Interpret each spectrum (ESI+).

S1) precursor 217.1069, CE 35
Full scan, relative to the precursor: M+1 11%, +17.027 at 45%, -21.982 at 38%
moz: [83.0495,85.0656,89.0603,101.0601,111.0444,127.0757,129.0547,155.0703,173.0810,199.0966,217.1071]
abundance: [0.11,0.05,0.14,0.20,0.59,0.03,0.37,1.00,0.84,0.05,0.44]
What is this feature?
[M+H]+ of C10H16O5; best candidate, uncertain: Lactone G (AA-DEG), O=C1CCCCC(=O)OCCOCCO1. A better scan would help confirm this. Observed at 1129 s.
Annotated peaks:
- m/z 217.1071 precursor
- m/z 199.0966 C10H15O4+ (loss of H2O)
- m/z 173.0810 C8H13O4+ (loss of C2H4O)
- m/z 155.0703 C8H11O3+ (loss of C2H6O2)
- m/z 129.0547 C6H9O3+ (loss of C4H8O2)
- m/z 111.0444 C6H7O2+ (loss of C4H10O3)
- m/z 101.0601 C5H9O2+ (loss of C5H8O3)
- m/z 89.0603 C4H9O2+ (loss of C6H8O3)
- m/z 85.0656 C5H9O+ (loss of C5H8O4)
- m/z 83.0495 C5H7O+ (loss of C5H10O4)
Chance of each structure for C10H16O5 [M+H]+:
- Lactone G (AA-DEG), O=C1CCCCC(=O)OCCOCCO1: 0.58
- none of these: 0.42

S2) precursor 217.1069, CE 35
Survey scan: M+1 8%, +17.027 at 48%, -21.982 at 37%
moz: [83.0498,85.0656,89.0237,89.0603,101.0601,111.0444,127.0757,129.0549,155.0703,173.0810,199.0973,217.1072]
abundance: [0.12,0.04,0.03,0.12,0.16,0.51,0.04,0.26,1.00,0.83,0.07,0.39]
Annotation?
[M+H]+ of C10H16O5; best candidate, uncertain: Lactone G (AA-DEG), O=C1CCCCC(=O)OCCOCCO1. Observed at 1108 s.
Annotated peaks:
- m/z 217.1072 precursor
- m/z 199.0973 C10H15O4+ (loss of H2O)
- m/z 173.0810 C8H13O4+ (loss of C2H4O)
- m/z 155.0703 C8H11O3+ (loss of C2H6O2)
- m/z 129.0549 C6H9O3+ (loss of C4H8O2)
- m/z 127.0757 C7H11O2+ (loss of C3H6O3)
- m/z 111.0444 C6H7O2+ (loss of C4H10O3)
- m/z 101.0601 C5H9O2+ (loss of C5H8O3)
- m/z 89.0603 C4H9O2+ (loss of C6H8O3)
- m/z 83.0498 C5H7O+ (loss of C5H10O4)
Chance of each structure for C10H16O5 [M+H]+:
- Lactone G (AA-DEG), O=C1CCCCC(=O)OCCOCCO1: 0.62
- none of these: 0.38

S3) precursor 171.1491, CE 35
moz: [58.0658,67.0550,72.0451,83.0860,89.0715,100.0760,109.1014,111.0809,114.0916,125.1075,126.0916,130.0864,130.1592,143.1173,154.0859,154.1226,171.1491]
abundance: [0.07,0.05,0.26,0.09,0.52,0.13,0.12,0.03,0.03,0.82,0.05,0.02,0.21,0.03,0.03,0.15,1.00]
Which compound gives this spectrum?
C9H19N2O+; most likely C9H18N2O as [M+H]+. No structure assigned. The spectrum may be mixed. Observed at 1140 s.
Annotated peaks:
- m/z 171.1491 precursor
- m/z 154.1226 C9H16NO+ (loss of NH3)
- m/z 143.1173 C7H15N2O+ (loss of C2H4)
- m/z 126.0916 C7H12NO+ (loss of C2H7N)
- m/z 125.1075 C7H13N2+ (loss of C2H6O)
- m/z 109.1014 C8H13+ (loss of CH6N2O)
- m/z 100.0760 C5H10NO+ (loss of C4H9N)
- m/z 89.0715 C3H9N2O+ (loss of C6H10)
- m/z 83.0860 C6H11+ (loss of C3H8N2O)
- m/z 72.0451 C3H6NO+ (loss of C6H13N)
- m/z 67.0550 C5H7+ (loss of C4H12N2O)
- m/z 58.0658 C3H8N+ (loss of C6H11NO)

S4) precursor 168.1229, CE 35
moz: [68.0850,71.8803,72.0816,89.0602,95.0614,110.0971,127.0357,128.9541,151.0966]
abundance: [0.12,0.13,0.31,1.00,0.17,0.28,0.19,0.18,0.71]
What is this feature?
Tentative composition C6H18NO4+. The spectrum may be mixed. Observed at 1125 s.
Annotated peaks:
- m/z 151.0966 C6H15O4+ (loss of NH3)
- m/z 89.0602 C4H9O2+ (loss of C2H9NO2)

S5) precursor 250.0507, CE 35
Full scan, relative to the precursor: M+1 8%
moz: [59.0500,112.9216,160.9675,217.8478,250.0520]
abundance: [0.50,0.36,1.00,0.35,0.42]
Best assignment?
Reads as inorganic or metal-containing ion. Observed at 1125 s.

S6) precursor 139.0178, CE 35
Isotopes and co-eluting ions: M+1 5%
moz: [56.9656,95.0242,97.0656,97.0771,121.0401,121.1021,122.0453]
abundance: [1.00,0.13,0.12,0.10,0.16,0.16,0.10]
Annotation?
Unassigned. Observed at 1136 s.

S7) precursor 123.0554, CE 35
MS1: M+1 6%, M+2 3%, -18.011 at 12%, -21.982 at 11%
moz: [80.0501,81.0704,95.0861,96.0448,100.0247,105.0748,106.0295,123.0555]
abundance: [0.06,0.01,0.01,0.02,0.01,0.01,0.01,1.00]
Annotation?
[M+H]+ of C6H6N2O; a weak lead is Nicotinamide, NC(=O)c1cccnc1 or something close to it. Observed at 1127 s.
Annotated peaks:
- m/z 123.0555 precursor
- m/z 106.0295 C6H4NO+ (loss of NH3)
- m/z 96.0448 C5H6NO+ (loss of HCN)
- m/z 80.0501 C5H6N+ (loss of HNCO)
Chance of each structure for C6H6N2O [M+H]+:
- Nicotinamide, NC(=O)c1cccnc1: 0.44
- Isonicotinamide, NC(=O)c1ccncc1: 0.05
- none of these: 0.51

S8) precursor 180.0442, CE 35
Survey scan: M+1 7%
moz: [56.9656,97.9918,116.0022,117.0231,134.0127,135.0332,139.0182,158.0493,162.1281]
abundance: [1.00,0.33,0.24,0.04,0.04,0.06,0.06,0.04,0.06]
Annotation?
Probably not a sample metabolite as such: calcium adduct ion, CaC6H10N3O+. Observed at 1134 s.

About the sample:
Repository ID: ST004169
